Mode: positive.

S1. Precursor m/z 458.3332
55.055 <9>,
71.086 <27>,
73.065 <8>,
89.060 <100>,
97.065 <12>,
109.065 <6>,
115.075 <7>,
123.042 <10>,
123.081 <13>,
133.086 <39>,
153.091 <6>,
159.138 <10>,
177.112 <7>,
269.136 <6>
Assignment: Fragments with one fitting formula: 159.138 C9H19O2+, 133.086 C6H13O3+, 123.081 C8H11O+, 97.065 C6H9O+, 89.060 C4H9O2+, 73.065 C4H9O+, 71.086 C5H11+, 55.055 C4H7+. Commonly read as 133.086 (polyethylene glycol unit), 89.060 (polyethylene glycol unit), though other structures fit. Retention 3.8 min.

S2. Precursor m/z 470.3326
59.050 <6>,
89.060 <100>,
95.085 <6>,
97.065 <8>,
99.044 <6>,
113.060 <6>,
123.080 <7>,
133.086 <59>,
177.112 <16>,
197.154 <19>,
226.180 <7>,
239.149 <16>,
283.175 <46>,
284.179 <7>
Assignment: Ranked ion formulas (unconfirmed): C22H48NO9+, score 0.37. Fragments with one fitting formula: 133.086 C6H13O3+, 123.080 C8H11O+, 113.060 C6H9O2+, 99.044 C5H7O2+, 97.065 C6H9O+, 95.085 C7H11+, 89.060 C4H9O2+, 59.050 C3H7O+. Commonly read as 133.086 (polyethylene glycol unit), 89.060 (polyethylene glycol unit), though other structures fit. Retention 3.8 min.

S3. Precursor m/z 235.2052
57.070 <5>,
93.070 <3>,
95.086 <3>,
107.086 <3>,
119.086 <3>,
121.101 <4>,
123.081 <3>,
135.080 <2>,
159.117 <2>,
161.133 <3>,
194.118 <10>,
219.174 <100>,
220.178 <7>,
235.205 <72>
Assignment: Main product ions: 219.174 C15H23O+, 57.070 C4H9+. Likely formula C16H26O ([M+H]+, ion C16H27O+). Confidence 0.85. Retention 3.8 min.

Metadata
Acquired on: Q Exactive
Sample: run type: blank
Data set: Mice GI lumen contents
Accession: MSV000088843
